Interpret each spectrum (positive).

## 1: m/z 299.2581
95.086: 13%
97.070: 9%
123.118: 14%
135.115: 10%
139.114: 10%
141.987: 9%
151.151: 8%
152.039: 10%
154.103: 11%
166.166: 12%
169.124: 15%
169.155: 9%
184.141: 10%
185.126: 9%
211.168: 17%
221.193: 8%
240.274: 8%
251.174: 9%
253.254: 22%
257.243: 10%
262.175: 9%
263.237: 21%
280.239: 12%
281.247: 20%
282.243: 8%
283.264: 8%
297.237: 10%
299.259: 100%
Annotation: The ion is C18H35O3+. RT = 414 s

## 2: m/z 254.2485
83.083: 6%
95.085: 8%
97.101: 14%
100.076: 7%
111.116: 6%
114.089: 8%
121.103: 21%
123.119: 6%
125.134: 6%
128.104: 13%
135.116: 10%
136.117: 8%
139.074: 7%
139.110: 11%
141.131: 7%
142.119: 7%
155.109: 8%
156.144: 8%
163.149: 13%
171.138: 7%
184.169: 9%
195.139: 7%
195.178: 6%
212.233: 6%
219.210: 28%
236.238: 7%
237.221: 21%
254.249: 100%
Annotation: The ion is C16H32NO+. RT = 414 s

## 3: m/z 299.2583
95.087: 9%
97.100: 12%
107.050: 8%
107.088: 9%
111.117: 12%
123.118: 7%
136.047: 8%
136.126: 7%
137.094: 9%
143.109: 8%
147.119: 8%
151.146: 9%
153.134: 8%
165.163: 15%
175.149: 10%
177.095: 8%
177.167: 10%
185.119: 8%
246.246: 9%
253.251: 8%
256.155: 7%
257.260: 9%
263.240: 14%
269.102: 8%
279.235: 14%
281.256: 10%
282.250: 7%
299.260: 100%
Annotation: The ion is C18H35O3+. RT = 416 s

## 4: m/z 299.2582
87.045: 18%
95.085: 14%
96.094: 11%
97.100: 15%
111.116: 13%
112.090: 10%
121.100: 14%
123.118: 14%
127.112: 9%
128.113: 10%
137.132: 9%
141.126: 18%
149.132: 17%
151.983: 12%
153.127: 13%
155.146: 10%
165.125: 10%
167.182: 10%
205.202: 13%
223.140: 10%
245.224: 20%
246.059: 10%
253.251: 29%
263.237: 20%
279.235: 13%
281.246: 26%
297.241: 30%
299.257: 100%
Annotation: Ion C18H35O3+, likely [M+H]+ of C18H34O3; structure open. RT = 419 s

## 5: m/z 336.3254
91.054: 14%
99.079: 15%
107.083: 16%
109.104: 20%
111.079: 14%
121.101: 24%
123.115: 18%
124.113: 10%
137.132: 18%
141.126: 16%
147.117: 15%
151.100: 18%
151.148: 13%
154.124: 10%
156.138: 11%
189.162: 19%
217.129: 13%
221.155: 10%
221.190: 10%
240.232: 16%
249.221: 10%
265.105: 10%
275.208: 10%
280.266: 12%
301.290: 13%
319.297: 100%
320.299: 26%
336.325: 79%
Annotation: The ion is C22H42NO+. A better scan would help confirm this. RT = 423 s

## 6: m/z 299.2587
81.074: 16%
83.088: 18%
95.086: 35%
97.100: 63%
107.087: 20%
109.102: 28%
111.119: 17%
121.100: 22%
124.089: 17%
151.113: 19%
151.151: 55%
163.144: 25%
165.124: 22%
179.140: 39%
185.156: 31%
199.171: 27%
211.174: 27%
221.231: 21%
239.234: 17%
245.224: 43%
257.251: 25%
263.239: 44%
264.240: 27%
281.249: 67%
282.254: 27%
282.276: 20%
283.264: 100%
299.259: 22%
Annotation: The ion is C18H35O3+. RT = 426 s

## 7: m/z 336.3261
81.070: 10% (C6H9+)
95.086: 23% (C7H11+)
97.101: 25% (C7H13+)
100.075: 16% (C5H10NO+)
107.086: 16% (C8H11+)
109.102: 27%
123.117: 12% (C9H15+)
125.097: 10% (C8H13O+)
126.090: 10%
135.116: 13% (C10H15+)
142.122: 20% (C8H16NO+)
149.132: 12% (C11H17+)
156.138: 9% (C9H18NO+)
161.133: 11% (C12H17+)
163.143: 11%
170.157: 9%
177.164: 10% (C13H21+)
198.188: 11%
235.237: 14%
245.227: 10%
252.224: 9%
254.252: 10%
266.249: 10% (C17H32NO+ (C5H10 lost))
301.287: 23% (C22H37+ (H2O + NH3 lost))
302.291: 10%
319.299: 71% (C22H39O+ (NH3 lost))
320.303: 14%
336.325: 100% (precursor)
Annotation: Tentatively the lipid FA 22:2 amide (C22H41NO, [M+H]+). Confidence 0.75. RT = 428 s

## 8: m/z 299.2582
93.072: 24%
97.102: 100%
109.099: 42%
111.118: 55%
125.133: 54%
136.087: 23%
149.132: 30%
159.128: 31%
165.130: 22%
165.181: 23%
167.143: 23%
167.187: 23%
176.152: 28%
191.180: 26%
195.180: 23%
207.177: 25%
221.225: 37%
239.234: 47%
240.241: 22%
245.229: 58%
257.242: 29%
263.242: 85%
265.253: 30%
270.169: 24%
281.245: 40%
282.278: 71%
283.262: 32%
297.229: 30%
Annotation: The ion is C18H35O3+. Much of the strong signal is not assigned to this ion. RT = 429 s

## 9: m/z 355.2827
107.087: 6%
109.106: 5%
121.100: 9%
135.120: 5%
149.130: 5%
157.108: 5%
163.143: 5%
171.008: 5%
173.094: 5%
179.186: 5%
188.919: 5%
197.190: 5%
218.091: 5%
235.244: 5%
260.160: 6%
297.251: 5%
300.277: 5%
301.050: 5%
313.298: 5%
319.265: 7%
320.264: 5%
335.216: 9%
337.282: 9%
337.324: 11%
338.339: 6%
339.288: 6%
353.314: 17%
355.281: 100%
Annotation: Low-mass fragments fit 163.143 C7H19N2O2+. No confident formula. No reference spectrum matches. RT = 429 s

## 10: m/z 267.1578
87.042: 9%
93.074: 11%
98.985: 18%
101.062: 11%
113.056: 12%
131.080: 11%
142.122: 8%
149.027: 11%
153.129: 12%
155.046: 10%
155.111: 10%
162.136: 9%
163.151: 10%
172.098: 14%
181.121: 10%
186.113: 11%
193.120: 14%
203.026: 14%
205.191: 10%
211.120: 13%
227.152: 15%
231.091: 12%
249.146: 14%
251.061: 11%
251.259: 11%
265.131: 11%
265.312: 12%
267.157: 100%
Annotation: Ion formula probably C15H23O4+. A better scan would help confirm this. Much of the strong signal is not assigned to this ion. RT = 430 s

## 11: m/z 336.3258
83.089: 13%
89.056: 23%
91.054: 18% (C7H7+)
95.086: 21% (C7H11+)
97.101: 20% (C7H13+)
107.050: 14% (C7H7O+)
109.103: 26%
114.092: 18% (C6H12NO+)
119.083: 18%
121.102: 15%
125.132: 16% (C9H17+)
133.101: 17% (C10H13+)
135.117: 16% (C10H15+)
142.123: 15% (C8H16NO+)
156.139: 24% (C9H18NO+)
159.118: 15%
171.130: 12%
179.186: 12%
181.174: 14%
184.170: 16% (C11H22NO+)
189.168: 21%
196.171: 14% (C12H22NO+)
205.190: 15%
237.046: 15%
240.235: 14%
301.288: 43% (C22H37+ (H2O + NH3 lost))
319.298: 100% (C22H39O+ (NH3 lost))
336.326: 81% (precursor)
Annotation: Tentatively the lipid FA 22:2 amide (C22H41NO, [M+H]+). Confidence 0.73. RT = 431 s

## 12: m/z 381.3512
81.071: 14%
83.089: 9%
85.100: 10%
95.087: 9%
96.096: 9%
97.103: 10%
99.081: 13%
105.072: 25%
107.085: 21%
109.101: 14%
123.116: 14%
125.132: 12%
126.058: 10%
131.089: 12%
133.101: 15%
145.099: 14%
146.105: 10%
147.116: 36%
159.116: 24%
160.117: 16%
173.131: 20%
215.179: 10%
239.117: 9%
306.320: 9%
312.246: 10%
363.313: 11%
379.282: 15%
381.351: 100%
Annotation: Ion formula probably C28H45+. RT = 431 s

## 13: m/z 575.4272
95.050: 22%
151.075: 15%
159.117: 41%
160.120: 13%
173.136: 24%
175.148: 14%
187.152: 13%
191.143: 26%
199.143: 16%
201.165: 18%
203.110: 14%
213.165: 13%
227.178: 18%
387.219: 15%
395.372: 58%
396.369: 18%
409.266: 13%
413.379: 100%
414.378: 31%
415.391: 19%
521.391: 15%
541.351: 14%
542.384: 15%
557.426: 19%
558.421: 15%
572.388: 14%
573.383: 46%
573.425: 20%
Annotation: Low-mass fragments fit 159.117 C12H15+, 95.050 C6H7O+. No confident formula. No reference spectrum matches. RT = 431 s

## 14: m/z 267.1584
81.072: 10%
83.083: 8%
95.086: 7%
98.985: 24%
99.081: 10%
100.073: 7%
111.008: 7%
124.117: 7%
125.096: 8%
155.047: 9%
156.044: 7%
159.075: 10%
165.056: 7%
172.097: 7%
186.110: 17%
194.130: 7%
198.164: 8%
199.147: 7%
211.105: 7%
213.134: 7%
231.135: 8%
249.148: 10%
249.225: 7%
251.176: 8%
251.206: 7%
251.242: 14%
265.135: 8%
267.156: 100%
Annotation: Mass differences fit H2O to 249.148. Low-mass fragments fit 111.008 C5H3O3+, 99.081 C6H11O+, 95.086 C7H11+. No confident formula. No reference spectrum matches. RT = 432 s

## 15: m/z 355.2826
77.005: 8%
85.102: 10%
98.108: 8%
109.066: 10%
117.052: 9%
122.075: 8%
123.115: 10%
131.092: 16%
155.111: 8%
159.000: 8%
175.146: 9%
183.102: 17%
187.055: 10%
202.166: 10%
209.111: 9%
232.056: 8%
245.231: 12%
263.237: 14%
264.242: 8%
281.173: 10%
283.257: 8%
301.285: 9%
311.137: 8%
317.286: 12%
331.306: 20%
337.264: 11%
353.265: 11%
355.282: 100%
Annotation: Ion formula probably C21H39O4+. A better scan would help confirm this. RT = 432 s

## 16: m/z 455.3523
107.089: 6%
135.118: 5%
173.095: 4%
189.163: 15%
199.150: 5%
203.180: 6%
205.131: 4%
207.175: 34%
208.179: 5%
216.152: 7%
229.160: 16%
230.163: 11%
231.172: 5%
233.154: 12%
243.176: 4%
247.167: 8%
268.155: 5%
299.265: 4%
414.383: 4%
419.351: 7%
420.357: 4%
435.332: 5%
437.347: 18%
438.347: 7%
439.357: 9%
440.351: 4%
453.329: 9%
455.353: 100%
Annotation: The ion is C30H47O3+. RT = 432 s

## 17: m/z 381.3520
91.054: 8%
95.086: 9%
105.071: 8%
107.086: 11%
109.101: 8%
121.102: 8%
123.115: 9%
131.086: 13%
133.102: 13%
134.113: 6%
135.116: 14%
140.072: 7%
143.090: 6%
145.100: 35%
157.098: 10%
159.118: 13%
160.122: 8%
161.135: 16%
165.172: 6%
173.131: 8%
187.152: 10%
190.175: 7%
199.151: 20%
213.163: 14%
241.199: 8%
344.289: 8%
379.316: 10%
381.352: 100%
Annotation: Ion formula probably C28H45+. RT = 433 s

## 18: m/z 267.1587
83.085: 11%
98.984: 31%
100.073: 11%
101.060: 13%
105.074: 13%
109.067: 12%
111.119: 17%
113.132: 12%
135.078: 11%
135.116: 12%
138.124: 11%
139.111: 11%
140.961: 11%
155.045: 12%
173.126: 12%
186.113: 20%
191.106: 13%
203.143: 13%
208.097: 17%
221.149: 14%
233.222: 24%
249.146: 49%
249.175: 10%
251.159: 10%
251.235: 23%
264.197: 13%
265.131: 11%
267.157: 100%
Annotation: Ion C15H23O4+, likely [M+H]+ of C15H22O4; structure open. Much of the strong signal is not assigned to this ion. RT = 433 s

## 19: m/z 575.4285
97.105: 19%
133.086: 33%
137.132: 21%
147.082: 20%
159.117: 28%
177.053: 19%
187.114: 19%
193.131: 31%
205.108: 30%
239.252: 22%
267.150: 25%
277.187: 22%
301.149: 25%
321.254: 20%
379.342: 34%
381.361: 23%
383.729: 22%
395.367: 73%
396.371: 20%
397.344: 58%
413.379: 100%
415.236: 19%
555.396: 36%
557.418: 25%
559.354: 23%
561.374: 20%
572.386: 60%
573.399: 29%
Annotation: Mass differences fit H2O to 557.418. Low-mass fragments fit 159.117 C12H15+, 137.132 C10H17+. No confident formula. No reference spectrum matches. RT = 433 s

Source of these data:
Listed for the study as a whole: Homo sapiens, environmental samples
MS platform: maXis
Preparation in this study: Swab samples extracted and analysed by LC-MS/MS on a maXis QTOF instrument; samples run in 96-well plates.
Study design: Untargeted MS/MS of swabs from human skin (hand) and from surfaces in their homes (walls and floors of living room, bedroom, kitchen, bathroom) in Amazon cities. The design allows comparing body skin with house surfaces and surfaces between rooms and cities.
Sample: material: house wall surface
Data set: Amazon skin and environmental samples
Tags: Amazon, skin, environment
Accession: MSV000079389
